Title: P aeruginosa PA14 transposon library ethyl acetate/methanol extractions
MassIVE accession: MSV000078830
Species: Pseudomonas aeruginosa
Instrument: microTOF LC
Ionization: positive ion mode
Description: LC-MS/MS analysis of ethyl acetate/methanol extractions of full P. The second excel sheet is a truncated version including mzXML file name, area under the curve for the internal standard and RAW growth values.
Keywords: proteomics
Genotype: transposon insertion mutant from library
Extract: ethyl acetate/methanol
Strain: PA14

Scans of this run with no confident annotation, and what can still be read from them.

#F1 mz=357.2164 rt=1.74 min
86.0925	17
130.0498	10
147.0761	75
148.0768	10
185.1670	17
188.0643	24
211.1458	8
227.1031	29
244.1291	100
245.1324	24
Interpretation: Best ion formula, uncertain: C16H29N4O5+. Confidence 0.56.
Assigned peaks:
130.0498 = C5H8NO3+
147.0761 = C5H11N2O3+
185.1670 = C10H21N2O+
188.0643 = C6H10N3O4+
211.1458 = C11H19N2O2+
227.1031 = C10H15N2O4+
244.1291 = C10H18N3O4+
Ranked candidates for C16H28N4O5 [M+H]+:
Ile-Pro-Gln, CCC(C)C(N)C(=O)N1CCCC1C(=O)NC(CCC(N)=O)C(=O)O 22%
Leu-Pro-Gln, CC(C)CC(N)C(=O)N1CCCC1C(=O)NC(CCC(N)=O)C(=O)O 6%
something else 72%

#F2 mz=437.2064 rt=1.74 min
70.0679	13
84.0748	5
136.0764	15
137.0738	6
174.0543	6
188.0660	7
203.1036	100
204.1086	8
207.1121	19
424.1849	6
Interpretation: Ion C20H29N4O7+, likely [M+H]+ of C20H28N4O7; structure open. Likely class: Polypeptides. This scan alone may not settle the call. Confidence 0.82.
Assigned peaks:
136.0764 = C8H10NO+
174.0543 = C10H8NO2+
188.0660 = C6H10N3O4+
203.1036 = C8H15N2O4+
207.1121 = C11H15N2O2+
Ranked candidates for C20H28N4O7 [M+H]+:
CC(NC(=O)C(N)Cc1ccc(O)cc1)C(=O)N1CCCC1C(=O)NC(CO)C(=O)O (in silico) 8%
CC(N)C(=O)NC(Cc1ccc(O)cc1)C(=O)N1CCCC1C(=O)NC(CO)C(=O)O (in silico) 5%
something else 87%

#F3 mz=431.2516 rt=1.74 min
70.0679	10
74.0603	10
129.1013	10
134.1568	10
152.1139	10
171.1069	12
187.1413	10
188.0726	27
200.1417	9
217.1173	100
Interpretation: Best ion formula, uncertain: C24H35N2O5+. This scan alone may not settle the call. Confidence 0.72.
Assigned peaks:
74.0603 = C3H8NO+
129.1013 = C6H13N2O+
188.0726 = C11H10NO2+
200.1417 = C14H18N+
217.1173 = C9H17N2O4+

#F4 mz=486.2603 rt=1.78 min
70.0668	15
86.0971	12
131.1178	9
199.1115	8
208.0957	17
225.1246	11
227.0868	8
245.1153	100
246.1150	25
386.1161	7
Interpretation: Best ion formula, uncertain: C21H36N5O8+. This scan alone may not settle the call. Confidence 0.64.
Assigned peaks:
70.0668 = C4H8N+
86.0971 = C5H12N+
131.1178 = C6H15N2O+
199.1115 = C14H15O+
208.0957 = C11H14NO3+
225.1246 = C11H17N2O3+

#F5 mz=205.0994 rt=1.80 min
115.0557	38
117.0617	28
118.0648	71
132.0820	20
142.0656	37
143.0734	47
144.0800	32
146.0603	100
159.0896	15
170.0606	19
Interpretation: Ion C11H13N2O2+, likely [M+H]+ of C11H12N2O2; structure open. Confidence 0.79.
Assigned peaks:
115.0557 = C9H7+ (loss of C2H6N2O2)
118.0648 = C8H8N+ (loss of C3H5NO2)
132.0820 = C9H10N+ (loss of C2H3NO2)
142.0656 = C10H8N+ (loss of CH5NO2)
144.0800 = C10H10N+ (loss of CH3NO2)
146.0603 = C9H8NO+ (loss of C2H5NO)
170.0606 = C11H8NO+ (loss of H2O + NH3)
Ranked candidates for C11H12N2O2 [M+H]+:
Tryptophan, NC(Cc1c[nH]c2ccccc12)C(=O)O 21%
something else 79%

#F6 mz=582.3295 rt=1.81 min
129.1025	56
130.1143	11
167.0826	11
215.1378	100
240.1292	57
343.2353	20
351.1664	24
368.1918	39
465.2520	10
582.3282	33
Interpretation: Ion C26H44N7O8+, likely [M+H]+ of C26H43N7O8; structure open. This scan alone may not settle the call. Confidence 0.90.
Assigned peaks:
129.1025 = C6H13N2O+
167.0826 = C8H11N2O2+
215.1378 = C10H19N2O3+
240.1292 = C6H18N5O5+
582.3282 = precursor
Ranked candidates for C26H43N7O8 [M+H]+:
CC(C)C(NC(=O)C1CCCN1C(=O)C(CCCCN)NC(=O)C(CCC(N)=O)NC(=O)C1CCC(=O)N1)C(=O)O (in silico) 14%
something else 86%

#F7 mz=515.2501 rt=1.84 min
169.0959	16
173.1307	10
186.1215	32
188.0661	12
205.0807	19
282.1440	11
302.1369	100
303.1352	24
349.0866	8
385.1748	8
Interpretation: Ion C21H35N6O9+, likely [M+H]+ of C21H34N6O9; structure open. Likely class: Carboxylic acids and derivatives. This scan alone may not settle the call. Confidence 0.93.
Assigned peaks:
173.1307 = C13H17+
188.0661 = C6H10N3O4+
303.1352 = C16H19N2O4+
Ranked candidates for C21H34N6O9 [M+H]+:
CC(C)C(NC(=O)C(N)CC(N)=O)C(=O)N1CCCC1C(=O)NCC(=O)NC(CCC(=O)O)C(=O)O (in silico) 19%
something else 81%

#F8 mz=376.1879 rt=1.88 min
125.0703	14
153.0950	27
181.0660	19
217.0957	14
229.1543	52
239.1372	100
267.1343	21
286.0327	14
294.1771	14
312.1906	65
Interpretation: Best ion formula, uncertain: C19H26N3O5+. This scan alone may not settle the call. Confidence 0.71.
Assigned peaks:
125.0703 = C6H9N2O+
181.0660 = C13H9O+
217.0957 = C12H13N2O2+
229.1543 = C11H21N2O3+
239.1372 = C12H19N2O3+
267.1343 = C13H19N2O4+
Ranked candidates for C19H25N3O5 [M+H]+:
Pro-Tyr-Pro, O=C(NC(Cc1ccc(O)cc1)C(=O)N1CCCC1C(=O)O)C1CCCN1 24%
something else 76%

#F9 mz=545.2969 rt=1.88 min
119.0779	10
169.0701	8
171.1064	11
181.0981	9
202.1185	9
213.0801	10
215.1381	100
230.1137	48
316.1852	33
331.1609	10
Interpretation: Ion C23H41N6O9+, likely [M+H]+ of C23H40N6O9; structure open. Likely class: Carboxylic acids and derivatives. This scan alone may not settle the call. Confidence 0.88.
Assigned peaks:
181.0981 = C9H13N2O2+
202.1185 = C8H16N3O3+
215.1381 = C10H19N2O3+
230.1137 = C9H16N3O4+
Ranked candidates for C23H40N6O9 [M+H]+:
CC(C)C(NC(=O)C1CCCN1C(=O)C(NC(=O)C(CCC(N)=O)NC(=O)C(N)C(C)O)C(C)O)C(=O)O (in silico) 15%
something else 85%

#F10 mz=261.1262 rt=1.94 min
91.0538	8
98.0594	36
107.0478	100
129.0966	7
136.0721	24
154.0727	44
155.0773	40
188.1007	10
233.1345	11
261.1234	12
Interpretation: Likely cyclo(tyrosyl-prolyl), O=C1NC(Cc2ccc(O)cc2)C(=O)N2CCCC12 or a close isomer (C14H16N2O3, [M+H]+). This scan alone may not settle the call. Confidence 0.74.
Assigned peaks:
91.0538 = C7H7+
98.0594 = C5H8NO+
107.0478 = C7H7O+
261.1234 = precursor
Ranked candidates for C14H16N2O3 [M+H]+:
cyclo(tyrosyl-prolyl), O=C1NC(Cc2ccc(O)cc2)C(=O)N2CCCC12 47%
something else 53%

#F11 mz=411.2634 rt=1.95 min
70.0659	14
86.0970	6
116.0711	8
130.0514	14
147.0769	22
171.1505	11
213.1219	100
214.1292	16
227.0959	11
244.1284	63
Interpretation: [M+H]+ of C20H34N4O5; a weak lead is CC(C)C(N)C(=O)NC(C(=O)N1CCCC1C(=O)N1CCCC1C(=O)O)C(C)C or something close to it. Likely class: Polypeptides. Confidence 0.67.
Assigned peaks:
70.0659 = C4H8N+
86.0970 = C5H12N+
116.0711 = C5H10NO2+
130.0514 = C5H8NO3+
147.0769 = C5H11N2O3+
171.1505 = C9H19N2O+
213.1219 = C10H17N2O3+
244.1284 = C10H18N3O4+
Ranked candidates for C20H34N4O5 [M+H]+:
CC(C)C(N)C(=O)NC(C(=O)N1CCCC1C(=O)N1CCCC1C(=O)O)C(C)C 67%
something else 33%

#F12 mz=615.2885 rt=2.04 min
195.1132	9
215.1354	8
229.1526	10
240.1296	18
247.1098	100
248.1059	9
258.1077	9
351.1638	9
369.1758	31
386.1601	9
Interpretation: Ion C26H43N6O9S+, likely [M+H]+ of C26H42N6O9S; structure open. This scan alone may not settle the call. Confidence 0.77.
Assigned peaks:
195.1132 = C10H15N2O2+
229.1526 = C11H21N2O3+
Ranked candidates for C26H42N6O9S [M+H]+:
CSCCC(NC(=O)C1CCCN1C(=O)C(CCC(=O)O)NC(=O)C(CCCCN)NC(=O)C1CCC(=O)N1)C(=O)O (in silico) 17%
something else 83%

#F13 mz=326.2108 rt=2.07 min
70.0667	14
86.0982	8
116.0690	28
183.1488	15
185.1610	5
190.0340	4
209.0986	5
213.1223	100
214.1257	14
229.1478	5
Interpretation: Ion C16H28N3O4+, likely [M+H]+ of C16H27N3O4; structure open. This scan alone may not settle the call. Confidence 0.74.
Assigned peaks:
70.0667 = C4H8N+
86.0982 = C5H12N+
116.0690 = C5H10NO2+
183.1488 = C10H19N2O+
213.1223 = C10H17N2O3+
Ranked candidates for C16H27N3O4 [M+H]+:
Ile-Pro-Pro, CCC(C)C(N)C(=O)N1CCCC1C(=O)N1CCCC1C(=O)O 25%
Leu-Pro-Pro, CC(C)CC(N)C(=O)N1CCCC1C(=O)N1CCCC1C(=O)O 25%
something else 50%

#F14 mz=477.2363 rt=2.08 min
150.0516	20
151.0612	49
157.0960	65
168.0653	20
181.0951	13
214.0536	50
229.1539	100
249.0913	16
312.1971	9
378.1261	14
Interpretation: Ion C20H37N4O7S+, likely [M+H]+ of C20H36N4O7S; structure open. Confidence 0.82.
Assigned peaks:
150.0516 = C3H8N3O4+
157.0960 = C7H13N2O2+
168.0653 = C8H10NO3+
214.0536 = C9H12NO3S+
229.1539 = C11H21N2O3+

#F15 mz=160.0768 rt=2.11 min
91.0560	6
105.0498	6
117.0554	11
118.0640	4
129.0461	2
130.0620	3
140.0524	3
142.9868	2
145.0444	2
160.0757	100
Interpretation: Ion C10H10NO+, likely [M+H]+ of C10H9NO; structure open. Confidence 0.89.
Assigned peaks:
91.0560 = C7H7+ (loss of C3H3NO)
118.0640 = C8H8N+ (loss of C2H2O)
160.0757 = precursor
Ranked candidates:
Hydroxymethylquinoline, Cc1cc(O)c2ccccc2n1 as [M+H]+ 6%
1-methyl-2-quinolinone, C[n+]1c(O)ccc2ccccc21 as [M+H]+ 6%
Echinopsine, C[n+]1ccc(O)c2ccccc21 as [M+H]+ 5%
something else 83%

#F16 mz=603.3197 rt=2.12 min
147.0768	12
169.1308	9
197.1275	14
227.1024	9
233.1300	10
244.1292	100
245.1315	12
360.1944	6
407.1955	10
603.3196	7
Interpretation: Likely CC(C)C(N)C(=O)N1CCCC1C(=O)NC(Cc1ccc(O)cc1)C(=O)N1CCCC1C(=O)NC(CCC(N)=O)C(=O)O or a close isomer (C29H42N6O8, [M+H]+). Confidence 0.77.
Assigned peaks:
147.0768 = C5H11N2O3+
197.1275 = C10H17N2O2+
244.1292 = C10H18N3O4+
603.3196 = precursor
Ranked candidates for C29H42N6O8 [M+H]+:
CC(C)C(N)C(=O)N1CCCC1C(=O)NC(Cc1ccc(O)cc1)C(=O)N1CCCC1C(=O)NC(CCC(N)=O)C(=O)O 77%
something else 23%

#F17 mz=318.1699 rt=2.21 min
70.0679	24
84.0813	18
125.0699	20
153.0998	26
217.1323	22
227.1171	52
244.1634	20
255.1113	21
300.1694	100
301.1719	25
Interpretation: Best ion formula, uncertain: C18H24NO4+. This scan alone may not settle the call. Much of the strong signal is not assigned to this ion.

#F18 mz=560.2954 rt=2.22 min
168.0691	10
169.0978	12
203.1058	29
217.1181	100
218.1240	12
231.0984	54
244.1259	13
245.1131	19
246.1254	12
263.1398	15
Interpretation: Ion C24H42N5O10+, likely [M+H]+ of C24H41N5O10; structure open. Likely class: Polypeptides. This scan alone may not settle the call. Confidence 0.92.
Assigned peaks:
169.0978 = C8H13N2O2+
203.1058 = C13H15O2+
217.1181 = C9H17N2O4+
231.0984 = C9H15N2O5+
244.1259 = C5H18N5O6+
245.1131 = C10H17N2O5+
Ranked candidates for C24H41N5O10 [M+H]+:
CCC(C)C(NC(=O)C(CCC(=O)O)NC(=O)C(N)C(C)O)C(=O)N1CCCC1C(=O)NC(C(=O)O)C(C)O (in silico) 11%
CC(C)CC(NC(=O)C(CCC(=O)O)NC(=O)C(N)C(C)O)C(=O)N1CCCC1C(=O)NC(C(=O)O)C(C)O (in silico) 7%
something else 82%

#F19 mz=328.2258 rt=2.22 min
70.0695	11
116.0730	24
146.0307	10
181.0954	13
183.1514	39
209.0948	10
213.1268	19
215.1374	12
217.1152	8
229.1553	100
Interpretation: Best ion formula, uncertain: C16H30N3O4+. Confidence 0.58.
Assigned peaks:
181.0954 = C9H13N2O2+
213.1268 = C15H17O+
215.1374 = C10H19N2O3+
229.1553 = C11H21N2O3+ (loss of C5H9NO)
Ranked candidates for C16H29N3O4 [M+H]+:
Diprotin B, CC(C)CC(NC(=O)C1CCCN1C(=O)C(N)C(C)C)C(=O)O 22%
CCC(C)C(NC(=O)C1CCCN1C(=O)C(N)C(C)C)C(=O)O 13%
Ile-Pro-Val, CCC(C)C(N)C(=O)N1CCCC1C(=O)NC(C(=O)O)C(C)C 3%
something else 62%

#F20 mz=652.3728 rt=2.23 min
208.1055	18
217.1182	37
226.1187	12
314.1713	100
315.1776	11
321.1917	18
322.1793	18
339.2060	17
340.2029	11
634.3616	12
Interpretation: Ion C30H50N7O9+, likely [M+H]+ of C30H49N7O9; structure open. This scan alone may not settle the call. Confidence 0.83.
Assigned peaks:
226.1187 = C10H16N3O3+
634.3616 = C30H48N7O8+ (loss of H2O)
Ranked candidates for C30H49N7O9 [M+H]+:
CC(C)CC(NC(=O)C1CCCN1C(=O)C(N)CCC(N)=O)C(=O)N1CCCC1C(=O)N1CCCC1C(=O)NC(C(=O)O)C(C)O (in silico) 11%
something else 89%

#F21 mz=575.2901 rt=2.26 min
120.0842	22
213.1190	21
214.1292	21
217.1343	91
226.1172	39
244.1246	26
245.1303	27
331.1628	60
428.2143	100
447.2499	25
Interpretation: [M+H]+ of C27H38N6O8; a weak lead is NC(=O)CCC(NC(=O)C1CCCN1C(=O)C1CCCN1C(=O)C(N)Cc1ccccc1)C(=O)NC(CO)C(=O)O or something close to it. This scan alone may not settle the call. Confidence 0.58.
Assigned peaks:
213.1190 = C5H17N4O5+
214.1292 = C8H16N5O2+
217.1343 = C13H17N2O+
244.1246 = C5H18N5O6+
Ranked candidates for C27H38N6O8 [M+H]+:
NC(=O)CCC(NC(=O)C1CCCN1C(=O)C1CCCN1C(=O)C(N)Cc1ccccc1)C(=O)NC(CO)C(=O)O 58%
something else 42%

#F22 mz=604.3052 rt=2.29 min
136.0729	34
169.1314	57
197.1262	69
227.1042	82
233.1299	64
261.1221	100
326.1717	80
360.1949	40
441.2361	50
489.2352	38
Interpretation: Likely beta-casochemotide-1, CC(C)C(NC(=O)C1CCCN1C(=O)C(N)Cc1ccc(O)cc1)C(=O)NC(CCC(=O)O)C(=O)N1CCCC1C(=O)O or a close isomer (C29H41N5O9, [M+H]+). Confidence 0.72.
Assigned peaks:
489.2352 = C24H33N4O7+
Ranked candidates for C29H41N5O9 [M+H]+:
beta-casochemotide-1, CC(C)C(NC(=O)C1CCCN1C(=O)C(N)Cc1ccc(O)cc1)C(=O)NC(CCC(=O)O)C(=O)N1CCCC1C(=O)O 72%
something else 28%

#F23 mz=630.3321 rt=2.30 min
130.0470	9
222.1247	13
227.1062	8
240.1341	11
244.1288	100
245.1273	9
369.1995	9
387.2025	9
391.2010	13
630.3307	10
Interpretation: Ion C30H44N7O8+, likely [M+H]+ of C30H43N7O8; structure open. This scan alone may not settle the call. Confidence 0.80.
Assigned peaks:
222.1247 = C11H16N3O2+
240.1341 = C11H18N3O3+
630.3307 = precursor
Ranked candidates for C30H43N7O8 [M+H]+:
NCCCCC(NC(=O)C1CCC(=O)N1)C(=O)NC(Cc1ccccc1)C(=O)N1CCCC1C(=O)NC(CCC(N)=O)C(=O)O (in silico) 16%
something else 84%

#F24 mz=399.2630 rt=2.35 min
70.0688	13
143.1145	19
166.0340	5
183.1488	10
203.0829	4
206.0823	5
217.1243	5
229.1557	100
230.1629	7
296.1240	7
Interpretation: Best ion formula, uncertain: C19H35N4O5+. Confidence 0.57.
Assigned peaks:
183.1488 = C10H19N2O+
203.0829 = C11H11N2O2+
206.0823 = C11H12NO3+
217.1243 = C14H17O2+
229.1557 = C11H21N2O3+
Ranked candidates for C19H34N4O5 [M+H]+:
CCC(C)C(NC(=O)C1CCCN1C(=O)C(NC(=O)C(C)N)C(C)C)C(=O)O 15%
CCC(C)C(NC(=O)C1CCCN1C(=O)C(CC(C)C)NC(=O)CN)C(=O)O (in silico) 3%
something else 82%

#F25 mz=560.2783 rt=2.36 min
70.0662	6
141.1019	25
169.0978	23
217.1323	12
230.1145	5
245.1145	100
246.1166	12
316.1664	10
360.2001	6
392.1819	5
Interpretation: Likely CC(N)C(=O)N1CCCC1C(=O)NC(Cc1ccccc1)C(=O)N1CCCC1C(=O)NC(CCC(=O)O)C(=O)O or a close isomer (C27H37N5O8, [M+H]+). Confidence 0.75.
Assigned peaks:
70.0662 = C4H8N+
141.1019 = C7H13N2O+
169.0978 = C8H13N2O2+
217.1323 = C13H17N2O+
230.1145 = C9H16N3O4+
Ranked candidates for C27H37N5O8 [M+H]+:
CC(N)C(=O)N1CCCC1C(=O)NC(Cc1ccccc1)C(=O)N1CCCC1C(=O)NC(CCC(=O)O)C(=O)O 75%
something else 25%

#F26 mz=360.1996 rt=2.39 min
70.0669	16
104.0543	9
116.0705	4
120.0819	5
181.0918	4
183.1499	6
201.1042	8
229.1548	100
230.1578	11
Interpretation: Best ion formula, uncertain: C16H30N3O4S+. This scan alone may not settle the call. Confidence 0.67.
Assigned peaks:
70.0669 = C4H8N+
104.0543 = C4H10NS+
116.0705 = C5H10NO2+
120.0819 = C8H10N+
183.1499 = C10H19N2O+
201.1042 = C9H17N2OS+
229.1548 = C11H21N2O3+
Ranked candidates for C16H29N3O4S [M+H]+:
Met-Pro-Ile, CCC(C)C(NC(=O)C1CCCN1C(=O)C(N)CCSC)C(=O)O 24%
Met-Pro-Leu, CSCCC(N)C(=O)N1CCCC1C(=O)NC(CC(C)C)C(=O)O 4%
CSCCC(N)C(=O)N1CCC(C(=O)NC(C(=O)O)C(C)C)CC1 3%
something else 69%

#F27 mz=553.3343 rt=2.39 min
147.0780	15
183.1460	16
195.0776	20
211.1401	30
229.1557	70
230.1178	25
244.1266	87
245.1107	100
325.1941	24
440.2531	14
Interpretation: Ion C26H45N6O7+, likely [M+H]+ of C26H44N6O7; structure open. This scan alone may not settle the call. Confidence 0.78.
Assigned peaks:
147.0780 = C5H11N2O3+
195.0776 = C9H11N2O3+
211.1401 = C6H19N4O4+
229.1557 = C11H21N2O3+
230.1178 = C14H16NO2+
325.1941 = C13H29N2O7+
Ranked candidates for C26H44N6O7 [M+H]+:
CC(C)CC(N)C(=O)N1CCCC1C(=O)NC(C(=O)N1CCCC1C(=O)NC(CCC(N)=O)C(=O)O)C(C)C 27%
CCC(C)C(N)C(=O)N1CCCC1C(=O)NC(C(=O)N1CCCC1C(=O)NC(CCC(N)=O)C(=O)O)C(C)C (in silico) 6%
something else 67%

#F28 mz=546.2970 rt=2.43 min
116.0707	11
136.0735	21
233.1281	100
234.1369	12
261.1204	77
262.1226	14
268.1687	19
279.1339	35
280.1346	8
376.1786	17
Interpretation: [M+H]+ of C27H39N5O7; a weak lead is CC(N)C(=O)NC(C(=O)N1CCCC1C(=O)NC(Cc1ccc(O)cc1)C(=O)N1CCCC1C(=O)O)C(C)C or something close to it. Likely class: Polypeptides. Confidence 0.60.
Assigned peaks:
116.0707 = C5H10NO2+
233.1281 = C13H17N2O2+
234.1369 = C11H16N5O+
279.1339 = C14H19N2O4+
Ranked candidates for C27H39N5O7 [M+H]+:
CC(N)C(=O)NC(C(=O)N1CCCC1C(=O)NC(Cc1ccc(O)cc1)C(=O)N1CCCC1C(=O)O)C(C)C 60%
something else 40%

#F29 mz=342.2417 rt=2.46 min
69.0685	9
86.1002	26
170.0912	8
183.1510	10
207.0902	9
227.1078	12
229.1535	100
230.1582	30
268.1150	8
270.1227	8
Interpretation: [M+H]+ of C17H31N3O4; a weak lead is diprotin A, CCC(C)C(N)C(=O)N1CCCC1C(=O)NC(C(=O)O)C(C)CC or something close to it. This scan alone may not settle the call. Confidence 0.53.
Assigned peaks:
69.0685 = C5H9+
170.0912 = C7H12N3O2+
183.1510 = C10H19N2O+
229.1535 = C11H21N2O3+
Ranked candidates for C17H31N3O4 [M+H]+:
diprotin A, CCC(C)C(N)C(=O)N1CCCC1C(=O)NC(C(=O)O)C(C)CC 19%
Ile-Pro-Leu, CCC(C)C(N)C(=O)N1CCCC1C(=O)NC(CC(C)C)C(=O)O 3%
something else 78%

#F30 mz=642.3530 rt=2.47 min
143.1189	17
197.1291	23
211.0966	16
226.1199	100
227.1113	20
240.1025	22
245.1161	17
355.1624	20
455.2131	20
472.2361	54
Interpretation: Ion C28H48N7O10+, likely [M+H]+ of C28H47N7O10; structure open. This scan alone may not settle the call. Confidence 0.87.
Assigned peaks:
143.1189 = C7H15N2O+
197.1291 = C10H17N2O2+

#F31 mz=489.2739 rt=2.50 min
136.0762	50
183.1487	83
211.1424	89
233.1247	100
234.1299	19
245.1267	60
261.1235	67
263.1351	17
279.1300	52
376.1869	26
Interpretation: [M+H]+ of C25H36N4O6; a weak lead is CC(C)CC(N)C(=O)N1CCCC1C(=O)NC(Cc1ccc(O)cc1)C(=O)N1CCCC1C(=O)O or something close to it. Likely class: Polypeptides. This scan alone may not settle the call. Confidence 0.52.
Assigned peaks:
136.0762 = C8H10NO+
183.1487 = C10H19N2O+
233.1247 = C8H17N4O4+
261.1235 = C14H17N2O3+
263.1351 = C9H19N4O5+
279.1300 = C9H19N4O6+
Ranked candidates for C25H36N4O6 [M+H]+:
CC(C)CC(N)C(=O)N1CCCC1C(=O)NC(Cc1ccc(O)cc1)C(=O)N1CCCC1C(=O)O 30%
CCC(C)C(N)C(=O)N1CCCC1C(=O)NC(Cc1ccc(O)cc1)C(=O)N1CCCC1C(=O)O (in silico) 5%
something else 65%

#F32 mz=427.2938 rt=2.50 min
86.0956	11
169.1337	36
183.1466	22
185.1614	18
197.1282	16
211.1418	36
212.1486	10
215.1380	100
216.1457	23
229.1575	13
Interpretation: Ion C21H39N4O5+, likely [M+H]+ of C21H38N4O5; structure open. This scan alone may not settle the call. Confidence 0.86.
Assigned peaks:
86.0956 = C5H12N+
169.1337 = C9H17N2O+
197.1282 = C10H17N2O2+
215.1380 = C10H19N2O3+
229.1575 = C16H21O+
Ranked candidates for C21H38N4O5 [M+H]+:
CC(C)CC(NC(=O)C(N)C(C)C)C(=O)N1CCCC1C(=O)NC(C(=O)O)C(C)C 26%
CCC(C)C(NC(=O)C(N)C(C)C)C(=O)N1CCCC1C(=O)NC(C(=O)O)C(C)C (in silico) 5%
CC(C)CC(N)C(=O)NC(C(=O)N1CCCC1C(=O)NC(C(=O)O)C(C)C)C(C)C (in silico) 3%
something else 66%

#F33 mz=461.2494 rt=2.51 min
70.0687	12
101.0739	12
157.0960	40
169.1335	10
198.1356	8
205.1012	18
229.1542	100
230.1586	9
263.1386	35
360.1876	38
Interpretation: Best ion formula, uncertain: C20H37N4O6S+. This scan alone may not settle the call. Confidence 0.57.
Assigned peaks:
157.0960 = C7H13N2O2+
169.1335 = C9H17N2O+
229.1542 = C11H21N2O3+
263.1386 = C14H19N2O3+

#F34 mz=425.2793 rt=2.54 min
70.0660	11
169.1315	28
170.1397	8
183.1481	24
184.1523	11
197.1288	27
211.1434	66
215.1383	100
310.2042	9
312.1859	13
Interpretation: Ion C21H37N4O5+, likely [M+H]+ of C21H36N4O5; structure open. This scan alone may not settle the call. Confidence 0.83.
Assigned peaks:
70.0660 = C4H8N+
169.1315 = C9H17N2O+
183.1481 = C10H19N2O+
197.1288 = C10H17N2O2+
211.1434 = C11H19N2O2+
215.1383 = C10H19N2O3+
Ranked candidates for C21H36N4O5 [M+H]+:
CC(C)CC(N)C(=O)N1CCCC1C(=O)NC(C(=O)N1CCCC1C(=O)O)C(C)C (in silico) 12%
CCC(C)C(N)C(=O)N1CCCC1C(=O)NC(C(=O)N1CCCC1C(=O)O)C(C)C (in silico) 4%
something else 84%
